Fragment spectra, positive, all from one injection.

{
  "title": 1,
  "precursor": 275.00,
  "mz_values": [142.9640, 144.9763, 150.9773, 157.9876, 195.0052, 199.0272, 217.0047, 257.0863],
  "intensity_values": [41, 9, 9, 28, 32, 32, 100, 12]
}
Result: Likely inorganic or metal-containing ion. A better scan would help confirm this. tR 391 s.

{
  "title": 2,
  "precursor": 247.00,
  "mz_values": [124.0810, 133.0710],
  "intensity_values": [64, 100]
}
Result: Likely inorganic or metal-containing ion. A better scan would help confirm this. tR 388 s.

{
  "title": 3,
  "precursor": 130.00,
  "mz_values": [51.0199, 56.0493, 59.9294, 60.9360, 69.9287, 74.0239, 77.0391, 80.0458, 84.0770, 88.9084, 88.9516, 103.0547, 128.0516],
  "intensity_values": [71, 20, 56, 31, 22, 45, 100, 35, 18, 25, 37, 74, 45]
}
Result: Likely inorganic or metal-containing ion. A better scan would help confirm this. tR 390 s.

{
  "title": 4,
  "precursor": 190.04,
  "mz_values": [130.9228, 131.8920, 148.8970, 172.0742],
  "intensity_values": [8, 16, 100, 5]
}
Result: Likely inorganic or metal-containing ion. A better scan would help confirm this. tR 392 s.

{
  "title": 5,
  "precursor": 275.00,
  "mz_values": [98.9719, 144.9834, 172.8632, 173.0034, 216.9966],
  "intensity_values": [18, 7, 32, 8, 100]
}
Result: Likely inorganic or metal-containing ion. A better scan would help confirm this. tR 388 s.

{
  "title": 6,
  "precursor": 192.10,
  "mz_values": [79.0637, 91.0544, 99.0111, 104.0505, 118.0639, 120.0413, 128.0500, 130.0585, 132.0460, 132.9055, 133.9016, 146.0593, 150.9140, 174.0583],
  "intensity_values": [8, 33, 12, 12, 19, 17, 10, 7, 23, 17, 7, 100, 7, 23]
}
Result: Likely inorganic or metal-containing ion. A better scan would help confirm this. The spectrum may be mixed. tR 389 s.

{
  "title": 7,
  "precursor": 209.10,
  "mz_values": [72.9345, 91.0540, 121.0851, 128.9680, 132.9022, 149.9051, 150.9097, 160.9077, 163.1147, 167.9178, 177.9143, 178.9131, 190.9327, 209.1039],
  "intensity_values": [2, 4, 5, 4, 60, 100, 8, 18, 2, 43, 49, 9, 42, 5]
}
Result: Likely inorganic or metal-containing ion. tR 388 s.

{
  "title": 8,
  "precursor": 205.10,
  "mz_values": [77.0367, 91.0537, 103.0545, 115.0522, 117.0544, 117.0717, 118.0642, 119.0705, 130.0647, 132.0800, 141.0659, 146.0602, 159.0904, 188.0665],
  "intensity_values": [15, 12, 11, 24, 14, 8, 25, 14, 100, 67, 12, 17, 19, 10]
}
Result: Low-mass fragments fit 103.0545 C8H7+. No confident formula. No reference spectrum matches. The spectrum may be mixed. tR 390 s.

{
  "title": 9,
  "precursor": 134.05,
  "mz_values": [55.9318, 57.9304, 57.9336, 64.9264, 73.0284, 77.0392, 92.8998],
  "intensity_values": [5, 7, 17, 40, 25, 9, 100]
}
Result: Likely inorganic or metal-containing ion. tR 392 s.

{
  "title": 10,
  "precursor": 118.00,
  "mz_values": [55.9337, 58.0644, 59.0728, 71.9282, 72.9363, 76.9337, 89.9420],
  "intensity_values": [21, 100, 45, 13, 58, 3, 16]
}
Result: Likely inorganic or metal-containing ion. tR 390 s.

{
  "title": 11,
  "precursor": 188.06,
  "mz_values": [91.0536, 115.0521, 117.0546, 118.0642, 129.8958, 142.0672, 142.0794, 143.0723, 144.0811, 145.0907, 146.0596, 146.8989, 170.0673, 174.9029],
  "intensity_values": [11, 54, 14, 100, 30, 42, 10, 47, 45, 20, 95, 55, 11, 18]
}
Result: Likely inorganic or metal-containing ion. A better scan would help confirm this. tR 389 s.

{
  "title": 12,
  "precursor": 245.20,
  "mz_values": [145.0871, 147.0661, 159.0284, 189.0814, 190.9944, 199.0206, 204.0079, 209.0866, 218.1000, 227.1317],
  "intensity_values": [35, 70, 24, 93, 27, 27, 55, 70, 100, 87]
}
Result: Likely inorganic or metal-containing ion. A better scan would help confirm this. tR 388 s.

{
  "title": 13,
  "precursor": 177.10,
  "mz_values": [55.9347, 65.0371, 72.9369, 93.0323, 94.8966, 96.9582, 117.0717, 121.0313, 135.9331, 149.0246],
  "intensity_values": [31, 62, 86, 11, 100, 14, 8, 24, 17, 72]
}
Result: Likely inorganic or metal-containing ion. A better scan would help confirm this. tR 390 s.

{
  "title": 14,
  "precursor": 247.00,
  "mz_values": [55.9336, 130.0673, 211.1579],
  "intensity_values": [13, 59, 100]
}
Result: Likely inorganic or metal-containing ion. A better scan would help confirm this. tR 391 s.

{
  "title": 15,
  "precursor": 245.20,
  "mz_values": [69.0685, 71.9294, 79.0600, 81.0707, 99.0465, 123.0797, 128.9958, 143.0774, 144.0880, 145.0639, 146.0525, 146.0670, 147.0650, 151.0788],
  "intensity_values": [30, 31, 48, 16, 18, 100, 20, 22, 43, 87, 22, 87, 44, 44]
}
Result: Likely inorganic or metal-containing ion. A better scan would help confirm this. tR 391 s.

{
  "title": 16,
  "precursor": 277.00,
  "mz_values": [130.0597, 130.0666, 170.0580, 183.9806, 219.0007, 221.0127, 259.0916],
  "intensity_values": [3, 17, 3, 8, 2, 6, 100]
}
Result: Likely inorganic or metal-containing ion. A better scan would help confirm this. tR 388 s.

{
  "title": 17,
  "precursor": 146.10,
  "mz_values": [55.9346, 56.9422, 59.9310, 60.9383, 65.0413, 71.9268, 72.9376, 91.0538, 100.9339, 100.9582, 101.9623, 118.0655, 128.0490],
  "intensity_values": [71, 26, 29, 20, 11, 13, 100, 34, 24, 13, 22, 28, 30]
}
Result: Likely inorganic or metal-containing ion. A better scan would help confirm this. tR 390 s.

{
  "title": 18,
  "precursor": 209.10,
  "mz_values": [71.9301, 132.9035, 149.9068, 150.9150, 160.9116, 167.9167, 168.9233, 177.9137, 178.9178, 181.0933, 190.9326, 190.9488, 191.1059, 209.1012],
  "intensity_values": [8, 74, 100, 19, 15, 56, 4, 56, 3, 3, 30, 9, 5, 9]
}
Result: Likely inorganic or metal-containing ion. tR 391 s.

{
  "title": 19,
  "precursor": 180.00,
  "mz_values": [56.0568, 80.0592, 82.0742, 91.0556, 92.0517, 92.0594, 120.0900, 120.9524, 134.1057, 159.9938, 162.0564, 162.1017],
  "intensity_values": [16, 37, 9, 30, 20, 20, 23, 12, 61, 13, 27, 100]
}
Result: Likely inorganic or metal-containing ion. A better scan would help confirm this. tR 388 s.

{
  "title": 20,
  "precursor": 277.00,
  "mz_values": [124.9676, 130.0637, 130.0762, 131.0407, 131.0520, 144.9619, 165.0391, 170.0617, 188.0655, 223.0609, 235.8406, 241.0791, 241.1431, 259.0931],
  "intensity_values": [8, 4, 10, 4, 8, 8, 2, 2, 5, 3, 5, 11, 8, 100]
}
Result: Likely inorganic or metal-containing ion. A better scan would help confirm this. tR 390 s.

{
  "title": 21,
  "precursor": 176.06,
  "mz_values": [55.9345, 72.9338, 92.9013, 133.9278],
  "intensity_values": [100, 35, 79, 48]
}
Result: Likely inorganic or metal-containing ion. A better scan would help confirm this. tR 391 s.

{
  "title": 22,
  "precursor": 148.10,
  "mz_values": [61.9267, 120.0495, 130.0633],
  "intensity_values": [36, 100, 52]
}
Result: Likely inorganic or metal-containing ion. A better scan would help confirm this. tR 389 s.

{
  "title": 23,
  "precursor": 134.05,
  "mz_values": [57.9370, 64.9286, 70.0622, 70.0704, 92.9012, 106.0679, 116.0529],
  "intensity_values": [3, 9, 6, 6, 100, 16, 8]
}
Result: Likely inorganic or metal-containing ion. tR 389 s.

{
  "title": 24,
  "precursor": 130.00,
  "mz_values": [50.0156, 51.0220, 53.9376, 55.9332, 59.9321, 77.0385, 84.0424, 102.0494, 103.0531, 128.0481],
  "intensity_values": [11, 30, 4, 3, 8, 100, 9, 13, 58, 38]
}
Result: Likely inorganic or metal-containing ion. A better scan would help confirm this. tR 388 s.

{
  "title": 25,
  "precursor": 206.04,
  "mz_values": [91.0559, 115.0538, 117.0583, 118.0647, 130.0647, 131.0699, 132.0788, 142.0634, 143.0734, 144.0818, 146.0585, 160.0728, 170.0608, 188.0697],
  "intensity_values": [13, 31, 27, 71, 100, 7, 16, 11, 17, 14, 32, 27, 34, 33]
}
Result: No confident formula. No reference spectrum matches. tR 389 s.

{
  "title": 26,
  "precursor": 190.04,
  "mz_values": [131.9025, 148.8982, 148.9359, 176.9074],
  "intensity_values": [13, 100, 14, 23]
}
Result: Likely inorganic or metal-containing ion. A better scan would help confirm this. tR 389 s.

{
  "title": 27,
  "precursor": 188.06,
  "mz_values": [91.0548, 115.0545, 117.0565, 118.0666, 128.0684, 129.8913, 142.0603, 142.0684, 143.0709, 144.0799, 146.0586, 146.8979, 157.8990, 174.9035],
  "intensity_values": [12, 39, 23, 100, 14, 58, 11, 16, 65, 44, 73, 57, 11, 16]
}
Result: Likely inorganic or metal-containing ion. A better scan would help confirm this. tR 392 s.

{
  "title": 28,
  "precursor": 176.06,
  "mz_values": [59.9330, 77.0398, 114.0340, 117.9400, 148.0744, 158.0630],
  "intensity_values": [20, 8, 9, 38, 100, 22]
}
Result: Likely inorganic or metal-containing ion. A better scan would help confirm this. tR 389 s.

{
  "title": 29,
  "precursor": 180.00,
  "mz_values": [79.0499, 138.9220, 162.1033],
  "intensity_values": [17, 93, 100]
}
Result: Likely inorganic or metal-containing ion. A better scan would help confirm this. tR 390 s.

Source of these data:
Species: Mus musculus
Acquired on: ABI Sciex 5600 TripleTOF
Sample metadata: genotype: Ahr heterozygous (Ahr+/-); treatment: none (chow diet); material: serum
Dataset: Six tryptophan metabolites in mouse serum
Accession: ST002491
